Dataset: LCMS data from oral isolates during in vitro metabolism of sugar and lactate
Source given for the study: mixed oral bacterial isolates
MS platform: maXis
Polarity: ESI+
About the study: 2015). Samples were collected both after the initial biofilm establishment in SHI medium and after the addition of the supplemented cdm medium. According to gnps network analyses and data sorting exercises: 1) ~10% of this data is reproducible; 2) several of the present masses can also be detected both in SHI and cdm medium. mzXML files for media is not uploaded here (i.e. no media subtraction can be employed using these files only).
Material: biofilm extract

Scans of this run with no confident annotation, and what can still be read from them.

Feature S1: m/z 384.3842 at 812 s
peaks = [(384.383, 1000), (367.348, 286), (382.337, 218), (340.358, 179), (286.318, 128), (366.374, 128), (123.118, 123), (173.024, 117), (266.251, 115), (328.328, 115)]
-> Best ion formula, uncertain: C24H50NO2+.

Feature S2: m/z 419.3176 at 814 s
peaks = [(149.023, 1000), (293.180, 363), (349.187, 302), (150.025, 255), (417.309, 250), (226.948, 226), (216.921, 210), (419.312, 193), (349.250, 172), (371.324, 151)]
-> Best ion formula, uncertain: C26H43O4+. Much of the strong signal is not assigned to this ion.

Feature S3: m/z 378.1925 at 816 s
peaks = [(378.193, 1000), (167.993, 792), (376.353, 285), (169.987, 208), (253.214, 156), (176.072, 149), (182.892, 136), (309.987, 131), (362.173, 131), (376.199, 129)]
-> Best ion formula, uncertain: C20H28NO6+.

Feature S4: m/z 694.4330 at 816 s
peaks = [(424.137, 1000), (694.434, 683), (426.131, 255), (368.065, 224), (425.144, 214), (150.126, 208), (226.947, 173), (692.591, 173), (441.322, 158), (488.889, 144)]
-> Formula candidates: C34H65NO11P+ (score 0.17, explains 70%).

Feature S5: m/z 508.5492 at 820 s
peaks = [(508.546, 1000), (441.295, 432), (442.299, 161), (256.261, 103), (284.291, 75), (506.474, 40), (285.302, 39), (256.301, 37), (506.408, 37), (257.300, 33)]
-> Best ion formula, uncertain: C34H70NO+. A better scan would help confirm this.

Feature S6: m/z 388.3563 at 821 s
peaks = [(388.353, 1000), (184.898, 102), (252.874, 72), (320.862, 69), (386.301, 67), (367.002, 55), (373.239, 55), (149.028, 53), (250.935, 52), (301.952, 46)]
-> Best ion formula, uncertain: C24H47NNaO+. This ion alone may not settle the call.

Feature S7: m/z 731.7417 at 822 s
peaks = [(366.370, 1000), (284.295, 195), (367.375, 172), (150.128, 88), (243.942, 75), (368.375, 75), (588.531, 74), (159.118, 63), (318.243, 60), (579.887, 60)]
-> Best ion formula, uncertain: C48H95N2O2+. A better scan would help confirm this. (p = 0.77).
Structure candidates for C24H47NO [2M+H]+, most likely first: 0.17 N-cyclohexyloctadecanamide, CCCCCCCCCCCCCCCCCC(=O)NC1CCCCC1; 0.83 other
Peak formulas, by exact mass: 150.128: C10H16N+; 159.118: C12H15+; 284.295: C18H38NO+; 366.370: C24H48NO+

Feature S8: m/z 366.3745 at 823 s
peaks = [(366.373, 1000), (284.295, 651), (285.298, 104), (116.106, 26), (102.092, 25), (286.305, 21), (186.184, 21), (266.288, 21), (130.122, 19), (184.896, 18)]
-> Ion formula C24H48NO+; adduct and structure open. A better scan would help confirm this. (p = 0.90).
Peak formulas, by exact mass: 284.295: C18H38NO+ (C6H10 lost); 366.373: precursor

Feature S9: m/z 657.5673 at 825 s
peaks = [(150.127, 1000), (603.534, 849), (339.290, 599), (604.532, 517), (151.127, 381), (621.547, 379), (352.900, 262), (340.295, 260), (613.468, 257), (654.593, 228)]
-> Best ion formula, uncertain: C39H77O7+. A better scan would help confirm this. Much of the strong signal is not assigned to this ion.

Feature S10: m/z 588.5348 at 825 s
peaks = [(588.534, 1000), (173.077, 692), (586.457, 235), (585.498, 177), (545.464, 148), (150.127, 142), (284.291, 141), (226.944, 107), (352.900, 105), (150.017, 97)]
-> Best ion formula, uncertain: C36H71NNaO3+. This ion alone may not settle the call.

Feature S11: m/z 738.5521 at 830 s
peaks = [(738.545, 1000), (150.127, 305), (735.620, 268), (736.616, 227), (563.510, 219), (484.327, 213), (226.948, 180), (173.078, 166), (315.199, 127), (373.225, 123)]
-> Best ion formula, uncertain: C40H78NNaO7P+. This ion alone may not settle the call.

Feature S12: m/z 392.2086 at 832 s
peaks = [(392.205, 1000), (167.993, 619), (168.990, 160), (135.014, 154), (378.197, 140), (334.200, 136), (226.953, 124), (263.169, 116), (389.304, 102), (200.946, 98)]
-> Best ion formula, uncertain: C22H34NOS2+. A better scan would help confirm this.

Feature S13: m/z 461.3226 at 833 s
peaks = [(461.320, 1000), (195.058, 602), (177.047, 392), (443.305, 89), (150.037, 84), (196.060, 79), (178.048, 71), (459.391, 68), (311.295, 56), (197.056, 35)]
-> C27H45N2O2S+; most likely C27H44N2O2S as [M+H]+. No structure assigned. Class: Benzothiazoles. (p = 0.85).
Structure candidates for C27H44N2O2S [M+H]+, most likely first: 0.14 CCCCCCCCCCCCCCCCCC(=O)OCCNc1nc2ccccc2s1 (in silico); 0.86 other
Peak formulas, by exact mass: 150.037: C8H8NS+; 177.047: C9H9N2S+; 195.058: C9H11N2OS+; 311.295: C20H39O2+; 443.305: C27H43N2OS+ (H2O lost); 461.320: precursor

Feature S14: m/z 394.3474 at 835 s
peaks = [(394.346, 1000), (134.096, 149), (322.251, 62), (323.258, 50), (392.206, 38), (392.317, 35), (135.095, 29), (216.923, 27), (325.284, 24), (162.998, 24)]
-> Tentatively DODPA, CC(C)(C)CC(C)(C)c1ccc(Nc2ccc(C(C)(C)CC(C)(C)C)cc2)cc1 or a related isomer (C28H43N, [M+H]+).

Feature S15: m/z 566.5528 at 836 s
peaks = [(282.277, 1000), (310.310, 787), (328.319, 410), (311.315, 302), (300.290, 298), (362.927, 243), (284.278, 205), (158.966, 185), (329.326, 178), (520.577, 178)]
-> Best ion formula, uncertain: C36H72NO3+. (p = 0.79).
Peak formulas, by exact mass: 282.277: C18H36NO+; 300.290: C18H38NO2+; 310.310: C20H40NO+; 328.319: C20H42NO2+

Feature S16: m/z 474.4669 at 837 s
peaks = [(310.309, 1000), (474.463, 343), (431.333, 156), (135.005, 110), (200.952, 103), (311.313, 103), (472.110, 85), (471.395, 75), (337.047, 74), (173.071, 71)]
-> Formula candidates: C32H60NO+ (score 0.10, explains 28%).

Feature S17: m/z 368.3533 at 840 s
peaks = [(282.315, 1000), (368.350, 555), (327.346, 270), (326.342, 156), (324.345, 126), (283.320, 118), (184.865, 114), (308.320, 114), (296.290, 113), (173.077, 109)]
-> Best ion formula, uncertain: C23H46NO2+. (p = 0.68).
Peak formulas, by exact mass: 282.315: C19H40N+ (C4H6O2 lost); 326.342: C21H44NO+ (C2H2O lost); 368.350: precursor

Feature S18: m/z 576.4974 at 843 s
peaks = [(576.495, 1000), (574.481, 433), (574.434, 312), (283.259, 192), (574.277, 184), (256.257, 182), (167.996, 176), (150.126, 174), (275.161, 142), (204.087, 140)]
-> Best ion formula, uncertain: C34H67NNaO4+. This ion alone may not settle the call.

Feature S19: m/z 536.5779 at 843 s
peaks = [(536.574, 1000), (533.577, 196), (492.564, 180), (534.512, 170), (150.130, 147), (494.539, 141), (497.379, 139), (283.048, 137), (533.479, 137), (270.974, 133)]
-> Best ion formula, uncertain: C36H74NO+. A better scan would help confirm this. Much of the strong signal is not assigned to this ion.

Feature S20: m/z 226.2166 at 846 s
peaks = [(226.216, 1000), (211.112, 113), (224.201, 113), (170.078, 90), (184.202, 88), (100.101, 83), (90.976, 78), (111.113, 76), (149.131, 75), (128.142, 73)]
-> Best ion formula, uncertain: C14H28NO+. A better scan would help confirm this.

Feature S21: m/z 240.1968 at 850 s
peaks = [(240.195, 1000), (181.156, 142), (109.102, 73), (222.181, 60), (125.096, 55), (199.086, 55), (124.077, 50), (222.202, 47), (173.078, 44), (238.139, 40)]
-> Best ion formula, uncertain: C14H26NO2+. A better scan would help confirm this.

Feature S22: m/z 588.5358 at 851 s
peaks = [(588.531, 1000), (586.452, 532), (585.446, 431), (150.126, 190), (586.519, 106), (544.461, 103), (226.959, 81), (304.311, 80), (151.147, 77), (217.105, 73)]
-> Best ion formula, uncertain: C36H71NNaO3+. This ion alone may not settle the call.

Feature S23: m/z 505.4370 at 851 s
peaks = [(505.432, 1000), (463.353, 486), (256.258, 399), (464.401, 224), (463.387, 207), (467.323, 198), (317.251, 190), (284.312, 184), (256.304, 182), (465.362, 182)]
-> Best ion formula, uncertain: C29H58N2NaO3+. A better scan would help confirm this.

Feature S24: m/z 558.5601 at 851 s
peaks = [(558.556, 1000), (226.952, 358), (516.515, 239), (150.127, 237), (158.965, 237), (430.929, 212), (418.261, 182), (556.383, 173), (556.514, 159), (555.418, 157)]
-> Best ion formula, uncertain: C36H73NNaO+. This ion alone may not settle the call. Much of the strong signal is not assigned to this ion.

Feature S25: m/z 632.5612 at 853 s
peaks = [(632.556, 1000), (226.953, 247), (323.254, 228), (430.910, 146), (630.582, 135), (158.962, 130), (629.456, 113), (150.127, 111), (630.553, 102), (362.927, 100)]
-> Best ion formula, uncertain: C38H75NNaO4+. This ion alone may not settle the call.

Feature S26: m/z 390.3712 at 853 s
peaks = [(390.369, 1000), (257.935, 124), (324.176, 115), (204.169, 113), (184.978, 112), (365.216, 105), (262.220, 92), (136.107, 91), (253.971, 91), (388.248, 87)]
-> Best ion formula, uncertain: C24H49NNaO+. This ion alone may not settle the call.

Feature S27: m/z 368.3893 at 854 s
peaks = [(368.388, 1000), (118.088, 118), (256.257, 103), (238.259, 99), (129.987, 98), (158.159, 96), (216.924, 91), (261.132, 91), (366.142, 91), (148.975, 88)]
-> Best ion formula, uncertain: C24H50NO+. A better scan would help confirm this.

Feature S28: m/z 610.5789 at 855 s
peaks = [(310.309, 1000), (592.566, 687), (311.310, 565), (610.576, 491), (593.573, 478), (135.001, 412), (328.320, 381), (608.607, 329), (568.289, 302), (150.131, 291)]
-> C38H76NO4+; most likely C38H75NO4 as [M+H]+. No structure assigned.

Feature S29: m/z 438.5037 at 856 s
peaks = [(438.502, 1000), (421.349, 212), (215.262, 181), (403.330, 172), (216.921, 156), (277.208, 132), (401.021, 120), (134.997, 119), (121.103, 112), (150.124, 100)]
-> Best ion formula, uncertain: C30H64N+. A better scan would help confirm this.

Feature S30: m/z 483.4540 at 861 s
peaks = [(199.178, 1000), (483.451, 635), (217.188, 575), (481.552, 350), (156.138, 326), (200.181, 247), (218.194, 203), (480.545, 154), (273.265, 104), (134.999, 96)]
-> C29H59N2O3+; most likely C29H58N2O3 as [M+H]+. No structure assigned. A better scan would help confirm this. (p = 0.92).
Peak formulas, by exact mass: 156.138: C9H18NO+; 199.178: C11H23N2O+; 217.188: C11H25N2O2+; 483.451: precursor

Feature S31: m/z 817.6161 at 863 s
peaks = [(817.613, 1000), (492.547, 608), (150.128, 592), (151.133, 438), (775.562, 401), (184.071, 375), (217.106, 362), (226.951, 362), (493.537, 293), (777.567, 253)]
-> Neutral losses: C3H6 to 775.562. Fragments with one fitting formula: 150.128 C10H16N+.

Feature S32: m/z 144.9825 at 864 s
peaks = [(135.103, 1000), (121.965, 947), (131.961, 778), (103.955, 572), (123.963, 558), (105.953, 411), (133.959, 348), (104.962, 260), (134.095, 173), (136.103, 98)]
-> Likely inorganic or metal-containing ion. (p = 0.80)

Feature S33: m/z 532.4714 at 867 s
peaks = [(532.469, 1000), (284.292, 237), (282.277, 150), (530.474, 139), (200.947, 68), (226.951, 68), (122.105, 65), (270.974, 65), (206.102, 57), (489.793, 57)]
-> Best ion formula, uncertain: C32H63NNaO3+. This ion alone may not settle the call.

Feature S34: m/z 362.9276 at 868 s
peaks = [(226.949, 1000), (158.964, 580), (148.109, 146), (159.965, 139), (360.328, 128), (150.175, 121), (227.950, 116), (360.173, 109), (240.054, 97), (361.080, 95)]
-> Likely inorganic or metal-containing ion. (p = 0.80)

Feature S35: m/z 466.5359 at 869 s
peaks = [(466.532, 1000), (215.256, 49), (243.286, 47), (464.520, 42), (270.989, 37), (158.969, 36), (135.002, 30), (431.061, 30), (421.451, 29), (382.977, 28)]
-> Best ion formula, uncertain: C32H68N+. A better scan would help confirm this.
